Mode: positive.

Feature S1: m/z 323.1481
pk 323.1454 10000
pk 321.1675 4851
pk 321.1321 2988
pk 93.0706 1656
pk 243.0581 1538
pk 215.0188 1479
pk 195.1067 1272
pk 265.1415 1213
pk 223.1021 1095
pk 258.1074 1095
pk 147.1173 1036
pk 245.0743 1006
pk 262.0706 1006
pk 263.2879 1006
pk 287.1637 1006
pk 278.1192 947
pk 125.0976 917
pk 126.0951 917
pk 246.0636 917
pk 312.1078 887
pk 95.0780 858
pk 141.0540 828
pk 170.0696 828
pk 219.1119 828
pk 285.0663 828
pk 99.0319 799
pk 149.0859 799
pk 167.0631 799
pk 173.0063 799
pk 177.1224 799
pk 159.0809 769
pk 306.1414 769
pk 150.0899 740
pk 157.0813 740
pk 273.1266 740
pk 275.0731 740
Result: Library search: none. Formula: undetermined. Losses from the precursor: C6H8O6 to 147.1173. By mass alone: 147.1173 C11H15+, 93.0706 C7H9+. RT 194 s.

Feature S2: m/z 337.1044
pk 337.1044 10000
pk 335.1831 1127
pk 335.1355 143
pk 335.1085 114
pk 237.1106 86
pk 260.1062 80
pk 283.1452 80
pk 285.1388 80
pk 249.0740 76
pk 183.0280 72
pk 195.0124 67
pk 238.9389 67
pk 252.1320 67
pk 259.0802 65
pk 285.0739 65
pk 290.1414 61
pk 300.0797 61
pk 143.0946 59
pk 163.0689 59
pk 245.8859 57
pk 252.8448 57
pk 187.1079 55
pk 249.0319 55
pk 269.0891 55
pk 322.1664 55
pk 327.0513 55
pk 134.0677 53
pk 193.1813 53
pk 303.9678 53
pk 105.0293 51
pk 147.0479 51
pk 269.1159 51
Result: Best ion formula, uncertain: C18H18NaO5+. A better scan would help confirm this. RT 195 s.

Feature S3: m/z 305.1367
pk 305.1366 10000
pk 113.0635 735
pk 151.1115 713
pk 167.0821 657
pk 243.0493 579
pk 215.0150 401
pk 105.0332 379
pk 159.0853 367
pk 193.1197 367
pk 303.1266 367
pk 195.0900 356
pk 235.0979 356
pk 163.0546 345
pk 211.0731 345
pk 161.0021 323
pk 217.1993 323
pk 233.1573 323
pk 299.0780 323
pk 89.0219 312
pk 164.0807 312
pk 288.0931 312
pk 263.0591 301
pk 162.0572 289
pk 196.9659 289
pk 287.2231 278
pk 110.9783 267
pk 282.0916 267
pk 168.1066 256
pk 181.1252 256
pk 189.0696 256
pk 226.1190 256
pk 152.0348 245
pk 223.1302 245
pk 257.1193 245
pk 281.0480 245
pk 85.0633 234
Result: Best ion formula, uncertain: C15H22NaO5+. A better scan would help confirm this. RT 196 s.

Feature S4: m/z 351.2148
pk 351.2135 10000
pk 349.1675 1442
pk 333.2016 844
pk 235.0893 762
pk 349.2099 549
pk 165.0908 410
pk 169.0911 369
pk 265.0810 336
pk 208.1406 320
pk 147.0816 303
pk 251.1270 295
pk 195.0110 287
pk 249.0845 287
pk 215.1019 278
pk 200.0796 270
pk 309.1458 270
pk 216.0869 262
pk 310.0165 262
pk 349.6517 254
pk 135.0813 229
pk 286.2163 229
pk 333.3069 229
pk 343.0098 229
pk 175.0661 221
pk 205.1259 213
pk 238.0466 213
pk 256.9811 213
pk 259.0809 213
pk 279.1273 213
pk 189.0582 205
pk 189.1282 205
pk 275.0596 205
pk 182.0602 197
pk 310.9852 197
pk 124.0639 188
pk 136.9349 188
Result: Best ion formula, uncertain: C20H31O5+. A better scan would help confirm this. RT 198 s.

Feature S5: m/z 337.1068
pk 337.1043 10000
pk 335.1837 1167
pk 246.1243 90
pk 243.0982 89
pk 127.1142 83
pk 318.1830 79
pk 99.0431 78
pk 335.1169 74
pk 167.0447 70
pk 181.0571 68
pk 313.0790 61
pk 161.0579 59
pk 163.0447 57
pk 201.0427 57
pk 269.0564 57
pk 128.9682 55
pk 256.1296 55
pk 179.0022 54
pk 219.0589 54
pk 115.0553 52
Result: Best ion formula, uncertain: C18H18NaO5+. A better scan would help confirm this. RT 198 s.

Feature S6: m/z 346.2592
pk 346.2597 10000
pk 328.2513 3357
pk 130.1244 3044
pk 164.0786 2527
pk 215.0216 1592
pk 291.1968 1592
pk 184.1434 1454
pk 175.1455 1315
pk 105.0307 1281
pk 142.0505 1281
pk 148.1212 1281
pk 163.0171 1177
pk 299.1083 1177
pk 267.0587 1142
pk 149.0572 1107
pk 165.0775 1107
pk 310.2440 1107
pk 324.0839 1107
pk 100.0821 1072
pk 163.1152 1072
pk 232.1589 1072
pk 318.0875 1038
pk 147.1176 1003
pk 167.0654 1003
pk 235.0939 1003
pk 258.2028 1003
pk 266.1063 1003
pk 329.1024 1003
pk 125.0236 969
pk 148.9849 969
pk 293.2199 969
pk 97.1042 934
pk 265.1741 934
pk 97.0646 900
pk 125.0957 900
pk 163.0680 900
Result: Best ion formula, uncertain: C18H36NO5+. A better scan would help confirm this. Some main peaks are unassigned, so the spectrum may be mixed. RT 199 s.

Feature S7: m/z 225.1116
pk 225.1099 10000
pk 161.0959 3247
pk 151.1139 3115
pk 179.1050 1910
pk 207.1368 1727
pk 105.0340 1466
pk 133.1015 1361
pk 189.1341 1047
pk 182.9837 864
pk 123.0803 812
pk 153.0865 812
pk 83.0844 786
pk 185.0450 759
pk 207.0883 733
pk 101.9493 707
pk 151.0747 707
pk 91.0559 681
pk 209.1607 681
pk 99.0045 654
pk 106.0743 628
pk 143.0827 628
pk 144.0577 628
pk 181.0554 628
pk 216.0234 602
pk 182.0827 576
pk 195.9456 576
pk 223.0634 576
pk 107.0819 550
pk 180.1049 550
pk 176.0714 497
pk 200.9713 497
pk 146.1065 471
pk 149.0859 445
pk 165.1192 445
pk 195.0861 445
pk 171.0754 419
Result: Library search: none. Formula: undetermined. Losses from the precursor: HCl to 189.1341, CH2O2 to 179.1050, CH2O2 + H2O to 161.0959. By mass alone: 133.1015 C10H13+, 83.0844 C6H11+. RT 201 s.

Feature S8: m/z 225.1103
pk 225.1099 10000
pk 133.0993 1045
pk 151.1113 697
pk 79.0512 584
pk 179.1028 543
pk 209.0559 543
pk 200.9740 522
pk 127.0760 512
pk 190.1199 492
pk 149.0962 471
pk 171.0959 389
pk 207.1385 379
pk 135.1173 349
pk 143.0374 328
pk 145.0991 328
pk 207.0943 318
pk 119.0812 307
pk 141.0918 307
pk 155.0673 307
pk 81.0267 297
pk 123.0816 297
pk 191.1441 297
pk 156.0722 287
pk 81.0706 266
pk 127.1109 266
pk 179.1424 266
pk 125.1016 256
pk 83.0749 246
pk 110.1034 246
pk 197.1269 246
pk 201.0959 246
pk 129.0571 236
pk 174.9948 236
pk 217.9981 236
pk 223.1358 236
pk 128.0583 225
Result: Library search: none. Formula: undetermined. Losses from the precursor: C6H10O4 to 79.0512. By mass alone: 141.0918 C8H13O2+, 127.0760 C7H11O2+, 119.0812 C4H11N2O2+, 81.0706 C6H9+. RT 202 s.

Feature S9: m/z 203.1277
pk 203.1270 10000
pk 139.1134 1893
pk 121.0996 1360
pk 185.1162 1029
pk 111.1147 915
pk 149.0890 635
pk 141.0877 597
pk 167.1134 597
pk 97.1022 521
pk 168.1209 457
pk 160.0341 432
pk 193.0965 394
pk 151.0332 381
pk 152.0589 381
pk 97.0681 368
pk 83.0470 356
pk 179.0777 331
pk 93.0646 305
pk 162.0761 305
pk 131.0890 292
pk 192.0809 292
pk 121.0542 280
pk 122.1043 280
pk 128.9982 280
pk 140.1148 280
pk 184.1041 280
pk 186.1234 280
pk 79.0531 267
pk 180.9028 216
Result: Ion C10H19O4+, likely [M+H]+ of C10H18O4; structure open. RT 202 s.

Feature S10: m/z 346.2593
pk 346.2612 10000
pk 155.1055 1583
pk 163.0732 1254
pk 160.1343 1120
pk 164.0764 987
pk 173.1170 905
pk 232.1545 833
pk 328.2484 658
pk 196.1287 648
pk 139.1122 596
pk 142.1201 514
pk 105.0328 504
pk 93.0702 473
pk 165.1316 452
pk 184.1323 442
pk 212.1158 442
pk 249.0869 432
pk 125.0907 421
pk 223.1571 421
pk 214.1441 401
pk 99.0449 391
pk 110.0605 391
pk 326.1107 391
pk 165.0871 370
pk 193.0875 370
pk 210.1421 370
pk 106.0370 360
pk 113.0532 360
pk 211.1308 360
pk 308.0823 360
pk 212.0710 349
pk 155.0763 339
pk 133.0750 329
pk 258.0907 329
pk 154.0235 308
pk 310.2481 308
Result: Best ion formula, uncertain: C18H36NO5+. A better scan would help confirm this. RT 203 s.

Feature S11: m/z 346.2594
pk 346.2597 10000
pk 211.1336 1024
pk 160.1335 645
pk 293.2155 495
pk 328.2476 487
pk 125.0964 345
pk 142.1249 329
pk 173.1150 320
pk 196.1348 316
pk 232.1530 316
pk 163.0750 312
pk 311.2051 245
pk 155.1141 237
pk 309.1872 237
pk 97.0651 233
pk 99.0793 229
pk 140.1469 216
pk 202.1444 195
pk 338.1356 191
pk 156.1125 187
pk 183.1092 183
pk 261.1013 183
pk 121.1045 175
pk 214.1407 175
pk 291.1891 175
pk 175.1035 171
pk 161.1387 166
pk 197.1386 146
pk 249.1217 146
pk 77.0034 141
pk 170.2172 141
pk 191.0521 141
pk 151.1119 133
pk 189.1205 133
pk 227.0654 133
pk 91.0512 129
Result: Best ion formula, uncertain: C18H36NO5+. A better scan would help confirm this. RT 204 s.

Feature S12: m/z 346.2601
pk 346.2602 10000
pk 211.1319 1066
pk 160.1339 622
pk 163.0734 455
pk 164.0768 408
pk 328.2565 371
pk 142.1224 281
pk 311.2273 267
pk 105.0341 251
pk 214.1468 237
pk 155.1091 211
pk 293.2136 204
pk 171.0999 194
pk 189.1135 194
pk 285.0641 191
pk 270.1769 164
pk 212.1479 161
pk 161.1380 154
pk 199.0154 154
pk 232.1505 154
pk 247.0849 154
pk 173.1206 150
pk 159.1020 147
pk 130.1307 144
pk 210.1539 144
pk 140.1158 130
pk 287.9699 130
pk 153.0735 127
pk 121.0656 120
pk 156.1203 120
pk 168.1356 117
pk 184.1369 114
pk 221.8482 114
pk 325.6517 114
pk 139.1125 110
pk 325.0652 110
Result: Best ion formula, uncertain: C18H36NO5+. A better scan would help confirm this. RT 205 s.

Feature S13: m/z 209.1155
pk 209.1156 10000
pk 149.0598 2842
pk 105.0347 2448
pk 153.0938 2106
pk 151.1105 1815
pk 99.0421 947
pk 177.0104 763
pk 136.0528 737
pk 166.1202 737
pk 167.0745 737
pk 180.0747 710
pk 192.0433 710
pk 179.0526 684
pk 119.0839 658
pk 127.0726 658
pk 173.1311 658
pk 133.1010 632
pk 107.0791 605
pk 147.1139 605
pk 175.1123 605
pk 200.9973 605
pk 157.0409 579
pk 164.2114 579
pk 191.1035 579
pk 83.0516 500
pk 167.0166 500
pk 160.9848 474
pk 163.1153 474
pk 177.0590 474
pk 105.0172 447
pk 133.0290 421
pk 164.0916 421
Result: Best ion formula, uncertain: C10H18NaO3+. A better scan would help confirm this. RT 205 s.

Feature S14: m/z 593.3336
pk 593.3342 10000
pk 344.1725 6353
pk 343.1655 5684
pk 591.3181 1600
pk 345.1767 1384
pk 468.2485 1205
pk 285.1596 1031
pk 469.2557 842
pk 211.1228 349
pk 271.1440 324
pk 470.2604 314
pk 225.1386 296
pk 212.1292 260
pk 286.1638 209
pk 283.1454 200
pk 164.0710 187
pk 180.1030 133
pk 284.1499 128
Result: Ion C33H45N4O6+, likely [M+H]+ of C33H44N4O6; structure open. Confidence 0.86. RT 208 s.
Structure candidates for C33H44N4O6 [M+H]+, most likely first: 0.12 CCC1=C(C)C(=O)NC1CC1=NC(=Cc2[nH]c(CC3NC(=O)C(CC)C3C)c(C)c2CCC(=O)O)C(CCC(=O)O)=C1C (in silico); 0.04 CCC=C(C)C(Cc1[nH]c(C=C2N=C(CC3NC(=O)C(C)=C3CC)C(C)=C2CCC(=O)O)c(CCC(=O)O)c1C)NC=O; 0.84 something else

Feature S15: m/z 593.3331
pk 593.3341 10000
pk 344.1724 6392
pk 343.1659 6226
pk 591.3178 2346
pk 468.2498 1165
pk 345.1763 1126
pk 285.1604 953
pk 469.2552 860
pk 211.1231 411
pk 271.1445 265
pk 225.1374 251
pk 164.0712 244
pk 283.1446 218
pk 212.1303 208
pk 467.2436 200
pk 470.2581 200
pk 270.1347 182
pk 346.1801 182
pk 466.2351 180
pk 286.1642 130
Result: Assigned ions: 469.2552 C28H37O6+, 343.1659 C19H23N2O4+, 285.1604 C17H21N2O2+. Ion C33H45N4O6+, likely [M+H]+ of C33H44N4O6; structure open. Class: Tetrapyrroles and derivatives. Confidence 0.86. RT 209 s.
Structure candidates for C33H44N4O6 [M+H]+, most likely first: 0.12 CCC1=C(C)C(=O)NC1CC1=NC(=Cc2[nH]c(CC3NC(=O)C(CC)C3C)c(C)c2CCC(=O)O)C(CCC(=O)O)=C1C (in silico); 0.04 CCC=C(C)C(Cc1[nH]c(C=C2N=C(CC3NC(=O)C(C)=C3CC)C(C)=C2CCC(=O)O)c(CCC(=O)O)c1C)NC=O; 0.84 something else

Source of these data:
Species: Homo sapiens
Acquired on: maXis
Sample: material: feces
Data set: Danone fermentation study
Keywords: fecal, fermentation, fermented foods
